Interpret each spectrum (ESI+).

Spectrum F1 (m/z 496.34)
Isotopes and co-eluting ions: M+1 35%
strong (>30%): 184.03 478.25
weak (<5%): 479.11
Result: Tentative composition C24H51NO7P+. This spectrum alone may not be enough to confirm it. tR 48.3 min. CE 35.

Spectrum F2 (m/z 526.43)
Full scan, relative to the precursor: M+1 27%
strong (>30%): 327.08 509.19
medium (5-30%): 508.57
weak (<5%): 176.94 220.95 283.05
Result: Tentative composition C27H60NO8+. This spectrum alone may not be enough to confirm it. tR 87.0 min. CE 35.

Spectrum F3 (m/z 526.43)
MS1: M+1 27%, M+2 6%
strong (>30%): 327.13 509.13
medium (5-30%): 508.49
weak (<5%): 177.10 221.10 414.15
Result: Tentative composition C27H60NO8+. This spectrum alone may not be enough to confirm it. tR 91.9 min. CE 35.

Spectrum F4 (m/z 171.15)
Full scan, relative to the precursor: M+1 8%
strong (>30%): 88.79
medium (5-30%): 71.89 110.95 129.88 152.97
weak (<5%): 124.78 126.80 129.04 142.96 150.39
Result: Tentative composition C9H19N2O+. This spectrum alone may not be enough to confirm it. tR 99.0 min. CE 35.

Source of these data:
Species named by the depositors: Solanum lycopersicum
Mass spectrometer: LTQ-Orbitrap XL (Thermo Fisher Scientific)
Sample: dev stage: stage 4 fruit; organism: Solanum lycopersicum; tissue: fruit; isolate: KTP001
Data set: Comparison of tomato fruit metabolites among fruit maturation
